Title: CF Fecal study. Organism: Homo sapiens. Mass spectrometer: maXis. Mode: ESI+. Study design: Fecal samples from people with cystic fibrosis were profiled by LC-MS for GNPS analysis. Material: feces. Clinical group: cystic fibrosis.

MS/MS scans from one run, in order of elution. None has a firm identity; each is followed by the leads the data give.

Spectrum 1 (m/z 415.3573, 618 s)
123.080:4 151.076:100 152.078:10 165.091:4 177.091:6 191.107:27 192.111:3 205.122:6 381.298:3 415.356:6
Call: Likely formula C28H46O2 ([M+H]+, ion C28H47O2+). Likely class: Prenol lipids.
Structure candidates for C28H46O2 [M+H]+, most likely first: CC(C)=CCCC(C)CCCC(C)CCCC1(C)CCc2cc(O)c(C)c(C)c2O1: 0.28; CC(C)=CCCC(C)CCCC(C)CCCC1(C)CCc2c(C)c(O)cc(C)c2O1: 0.13; something else: 0.59
Fragment ions: 415.356: C28H47O2+ (precursor); 205.122: C13H17O2+; 191.107: C12H15O2+; 177.091: C11H13O2+; 151.076: C9H11O2+; 123.080: C8H11O+

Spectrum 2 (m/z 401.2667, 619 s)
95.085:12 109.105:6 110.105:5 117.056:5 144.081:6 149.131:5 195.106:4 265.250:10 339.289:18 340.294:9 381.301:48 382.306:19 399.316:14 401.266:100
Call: Small ions: 144.081 C10H10N+, 95.085 C7H11+.

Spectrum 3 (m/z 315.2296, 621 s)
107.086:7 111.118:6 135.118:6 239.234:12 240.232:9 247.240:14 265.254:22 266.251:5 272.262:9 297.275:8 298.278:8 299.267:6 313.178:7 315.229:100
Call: The ion is C19H32NaO2+. Another ion of the same compound would help confirm this.

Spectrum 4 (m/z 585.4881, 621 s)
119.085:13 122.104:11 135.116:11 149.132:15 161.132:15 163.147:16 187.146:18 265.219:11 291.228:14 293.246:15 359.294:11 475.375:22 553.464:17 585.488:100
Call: Tentative composition C38H65O4+.
Fragment ions: 585.488: C38H65O4+ (precursor); 553.464: C37H61O3+ (loss of CH4O); 475.375: C30H51O4+ (loss of C8H14); 359.294: C24H39O2+; 293.246: C19H33O2+; 163.147: C12H19+; 161.132: C12H17+; 149.132: C11H17+; 135.116: C10H15+; 119.085: C9H11+

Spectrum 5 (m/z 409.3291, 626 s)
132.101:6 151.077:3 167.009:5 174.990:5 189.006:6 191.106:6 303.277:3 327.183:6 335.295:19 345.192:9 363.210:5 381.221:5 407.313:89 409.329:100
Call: The ion is C23H46NaO4+. Another ion of the same compound would help confirm this.

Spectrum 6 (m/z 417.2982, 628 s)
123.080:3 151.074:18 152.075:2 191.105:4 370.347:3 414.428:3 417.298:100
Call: Candidate ion formulas, none certain: C26H41O4+ 0.17.

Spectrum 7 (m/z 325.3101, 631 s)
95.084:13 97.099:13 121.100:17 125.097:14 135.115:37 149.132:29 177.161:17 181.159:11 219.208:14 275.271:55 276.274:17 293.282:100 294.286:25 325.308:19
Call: Tentative composition C21H41O2+. This scan alone may not settle the call.
Fragment ions: 325.308: C21H41O2+ (precursor); 293.282: C20H37O+ (loss of CH4O); 275.271: C20H35+ (loss of CH6O2); 181.159: C12H21O+ (loss of C9H20O); 149.132: C11H17+ (loss of C10H24O2); 125.097: C8H13O+; 121.100: C9H13+

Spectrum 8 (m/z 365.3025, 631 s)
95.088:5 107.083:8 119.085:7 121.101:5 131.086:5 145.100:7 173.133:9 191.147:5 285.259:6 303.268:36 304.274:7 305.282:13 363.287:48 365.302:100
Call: Tentative composition C21H42NaO3+. Another ion of the same compound would help confirm this.

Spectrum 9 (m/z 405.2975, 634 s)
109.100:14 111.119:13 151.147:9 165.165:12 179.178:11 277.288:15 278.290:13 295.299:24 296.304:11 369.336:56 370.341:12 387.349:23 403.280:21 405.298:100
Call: The ion is C23H42NaO4+. Another ion of the same compound would help confirm this.

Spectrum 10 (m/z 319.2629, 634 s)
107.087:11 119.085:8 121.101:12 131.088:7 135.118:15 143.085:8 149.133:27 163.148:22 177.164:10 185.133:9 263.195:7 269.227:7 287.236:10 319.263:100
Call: A weak lead: FA 20:4 methyl ester, C21H34O2, [M+H]+.
Fragment ions: 319.263: C21H35O2+ (precursor); 287.236: C20H31O+ (loss of CH4O); 269.227: C20H29+ (loss of CH6O2); 177.164: C13H21+ (loss of C8H14O2); 163.148: C12H19+ (loss of C9H16O2); 149.133: C11H17+ (loss of C10H18O2); 143.085: C11H11+ (loss of C10H24O2); 121.101: C9H13+ (loss of C12H22O2); 119.085: C9H11+

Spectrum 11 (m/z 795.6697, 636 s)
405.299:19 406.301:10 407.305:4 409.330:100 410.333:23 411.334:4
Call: A weak lead: MG 20:0, C23H46O4, [2M+Na]+. Another ion of the same compound would help confirm this.

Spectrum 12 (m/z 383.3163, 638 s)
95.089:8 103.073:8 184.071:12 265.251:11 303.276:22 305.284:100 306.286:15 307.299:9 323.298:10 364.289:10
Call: [M+H]+ of C23H42O4; a weak lead is [(E)-2-hydroxy-4-oxohenicos-5-enyl] acetate, CCCCCCCCCCCCCCCC=CC(=O)CC(O)COC(C)=O or something close to it. This scan alone may not settle the call.
Structure candidates for C23H42O4 [M+H]+, most likely first: [(E)-2-hydroxy-4-oxohenicos-5-enyl] acetate, CCCCCCCCCCCCCCCC=CC(=O)CC(O)COC(C)=O: 0.55; [(2R,3R,4R)-4-hexadecyl-2-methyl-5-oxooxolan-3-yl] acetate, CCCCCCCCCCCCCCCCC1C(=O)OC(C)C1OC(C)=O: 0.04; something else: 0.41
Fragment ions: 307.299: C21H39O+ (loss of C2H4O3); 305.284: C21H37O+ (loss of C2H6O3); 265.251: C18H33O+ (loss of C5H10O3)

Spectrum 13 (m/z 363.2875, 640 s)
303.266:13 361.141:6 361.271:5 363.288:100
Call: Tentative composition C21H40NaO3+. Another ion of the same compound would help confirm this.
Fragment ions: 363.288: C21H40NaO3+ (precursor); 303.266: C19H36NaO+ (loss of C2H4O2)

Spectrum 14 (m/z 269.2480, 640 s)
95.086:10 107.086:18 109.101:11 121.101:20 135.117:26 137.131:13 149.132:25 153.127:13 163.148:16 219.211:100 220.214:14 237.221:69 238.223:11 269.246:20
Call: The ion is C17H33O2+. Likely class: Fatty Acyls.
Fragment ions: 269.246: C17H33O2+ (precursor); 237.221: C16H29O+ (loss of CH4O); 219.211: C16H27+ (loss of CH6O2); 153.127: C10H17O+ (loss of C7H16O); 137.131: C10H17+ (loss of C7H16O2); 135.117: C10H15+ (loss of C7H18O2); 121.101: C9H13+ (loss of C8H20O2); 109.101: C8H13+ (loss of C9H20O2); 107.086: C8H11+ (loss of C9H22O2); 95.086: C7H11+ (loss of C10H22O2)

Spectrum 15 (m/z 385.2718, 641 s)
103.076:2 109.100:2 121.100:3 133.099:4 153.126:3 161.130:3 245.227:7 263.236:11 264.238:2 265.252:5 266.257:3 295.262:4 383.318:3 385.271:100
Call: Tentative composition C23H38NaO3+. This spectrum alone may not be enough to confirm it.
Fragment ions: 385.271: C23H38NaO3+ (precursor); 265.252: C18H33O+ (loss of C5H5NaO2); 263.236: C18H31O+ (loss of C5H7NaO2); 245.227: C18H29+ (loss of C5H9NaO3); 153.126: C10H17O+; 121.100: C9H13+; 109.100: C8H13+; 103.076: C5H11O2+

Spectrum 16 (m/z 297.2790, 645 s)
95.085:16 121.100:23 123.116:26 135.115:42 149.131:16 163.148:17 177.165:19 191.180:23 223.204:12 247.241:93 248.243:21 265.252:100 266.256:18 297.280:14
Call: Likely formula C19H36O2 ([M+H]+, ion C19H37O2+). Likely class: Fatty Acyls.
Fragment ions: 297.280: C19H37O2+ (precursor); 265.252: C18H33O+ (loss of CH4O); 247.241: C18H31+ (loss of CH6O2); 223.204: C15H27O+ (loss of C4H10O); 163.148: C12H19+ (loss of C7H18O2); 123.116: C9H15+ (loss of C10H22O2); 121.100: C9H13+ (loss of C10H24O2); 95.085: C7H11+

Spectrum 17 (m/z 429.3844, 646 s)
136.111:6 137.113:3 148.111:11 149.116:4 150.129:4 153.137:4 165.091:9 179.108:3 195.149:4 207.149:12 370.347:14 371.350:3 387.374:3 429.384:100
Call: Losses from the precursor: C2H2O to 387.374. Small ions: 150.129 C10H16N+, 148.111 C10H14N+, 136.111 C9H14N+. Candidate ion formulas, none certain: C28H49N2O+ 0.44.

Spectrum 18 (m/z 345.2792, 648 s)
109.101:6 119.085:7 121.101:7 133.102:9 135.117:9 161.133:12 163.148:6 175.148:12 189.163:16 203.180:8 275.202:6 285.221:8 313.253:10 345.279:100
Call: Likely the lipid FA 22:5 methyl ester (C23H36O2, [M+H]+).
Fragment ions: 345.279: C23H37O2+ (precursor); 313.253: C22H33O+ (loss of CH4O); 285.221: C20H29O+ (loss of C3H8O); 275.202: C18H27O2+ (loss of C5H10); 203.180: C15H23+ (loss of C8H14O2); 189.163: C14H21+ (loss of C9H16O2); 175.148: C13H19+ (loss of C10H18O2); 163.148: C12H19+ (loss of C11H18O2); 161.133: C12H17+ (loss of C11H20O2); 135.117: C10H15+; 121.101: C9H13+; 119.085: C9H11+; 109.101: C8H13+

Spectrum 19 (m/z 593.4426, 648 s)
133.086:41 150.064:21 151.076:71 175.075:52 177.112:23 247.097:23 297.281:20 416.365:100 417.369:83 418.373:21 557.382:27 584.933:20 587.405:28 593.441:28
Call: Tentative composition C35H61O7+. This scan alone may not settle the call.
Fragment ions: 593.441: C35H61O7+ (precursor); 417.369: C28H49O2+ (loss of C7H12O5); 416.365: C28H48O2+•; 247.097: C14H15O4+; 175.075: C11H11O2+; 151.076: C9H11O2+

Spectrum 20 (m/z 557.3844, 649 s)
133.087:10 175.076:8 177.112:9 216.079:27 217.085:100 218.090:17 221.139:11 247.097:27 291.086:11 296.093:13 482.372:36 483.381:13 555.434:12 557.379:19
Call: Likely formula C34H52O6 ([M+H]+, ion C34H53O6+).
Fragment ions: 557.379: C34H53O6+ (precursor); 483.381: C32H51O3+ (loss of C2H2O3); 482.372: C32H50O3+•; 291.086: C15H15O6+; 247.097: C14H15O4+; 217.085: C13H13O3+; 216.079: C13H12O3+•; 175.076: C11H11O2+

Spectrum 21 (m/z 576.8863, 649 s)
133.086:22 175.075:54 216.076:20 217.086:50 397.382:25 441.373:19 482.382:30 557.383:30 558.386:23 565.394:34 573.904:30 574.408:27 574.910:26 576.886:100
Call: Small ions: 133.086 C6H13O3+.

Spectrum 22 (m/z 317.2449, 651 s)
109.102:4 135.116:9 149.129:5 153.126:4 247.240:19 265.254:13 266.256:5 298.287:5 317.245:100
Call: A weak lead: FA 18:2 methyl ester, C19H34O2, [M+Na]+.
Fragment ions: 317.245: C19H34NaO2+ (precursor); 265.254: C18H33O+ (loss of CHNaO); 153.126: C8H18NaO+ (loss of C11H16O); 135.116: C10H15+ (loss of C9H19NaO2)

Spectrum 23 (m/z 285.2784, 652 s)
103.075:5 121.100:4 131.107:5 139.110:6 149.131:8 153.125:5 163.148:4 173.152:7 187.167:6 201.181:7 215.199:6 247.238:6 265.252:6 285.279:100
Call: The ion is C18H37O2+. This scan alone may not settle the call.

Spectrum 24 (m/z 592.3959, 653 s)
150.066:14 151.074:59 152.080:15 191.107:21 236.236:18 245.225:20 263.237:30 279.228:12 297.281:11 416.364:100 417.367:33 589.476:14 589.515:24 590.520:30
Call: Losses from the precursor: C6H8O6 to 416.364.

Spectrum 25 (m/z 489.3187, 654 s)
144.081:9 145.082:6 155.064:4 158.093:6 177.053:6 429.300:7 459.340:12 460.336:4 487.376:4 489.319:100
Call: Tentative composition C27H46NaO6+. Another ion of the same compound would help confirm this.

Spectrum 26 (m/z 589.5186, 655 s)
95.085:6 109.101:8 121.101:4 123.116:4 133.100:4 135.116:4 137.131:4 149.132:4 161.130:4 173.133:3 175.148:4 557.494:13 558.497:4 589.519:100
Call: Tentative composition C38H69O4+.
Fragment ions: 589.519: C38H69O4+ (precursor); 557.494: C37H65O3+ (loss of CH4O); 175.148: C13H19+; 173.133: C13H17+; 149.132: C11H17+; 135.116: C10H15+; 133.100: C10H13+; 123.116: C9H15+; 121.101: C9H13+; 109.101: C8H13+; 95.085: C7H11+

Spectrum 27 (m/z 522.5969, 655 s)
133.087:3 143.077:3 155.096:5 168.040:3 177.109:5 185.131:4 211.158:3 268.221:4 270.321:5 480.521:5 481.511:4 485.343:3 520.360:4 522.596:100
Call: Tentative composition C36H76N+.

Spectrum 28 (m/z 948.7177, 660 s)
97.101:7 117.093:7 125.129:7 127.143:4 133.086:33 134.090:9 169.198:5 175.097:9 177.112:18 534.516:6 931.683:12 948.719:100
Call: [M+NH4]+ of C48H98O16; a weak lead is CCCCCCCCCCCCCCCCCCOCCOCCOCCOCCOCCOCCOCCOCCOCCOCCOCCOCCOCCOCCOCCO or something close to it. Likely class: Organooxygen compounds.
Structure candidates for C48H98O16 [M+NH4]+, most likely first: CCCCCCCCCCCCCCCCCCOCCOCCOCCOCCOCCOCCOCCOCCOCCOCCOCCOCCOCCOCCOCCO: 0.57; something else: 0.43
Fragment ions: 948.719: C48H102NO16+ (precursor); 177.112: C8H17O4+; 175.097: C8H15O4+; 133.086: C6H13O3+; 97.101: C7H13+

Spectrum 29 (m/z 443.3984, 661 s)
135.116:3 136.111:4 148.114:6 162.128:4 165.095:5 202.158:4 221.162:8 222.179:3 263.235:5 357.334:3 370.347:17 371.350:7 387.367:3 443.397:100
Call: Small ions: 162.128 C11H16N+, 136.111 C9H14N+.
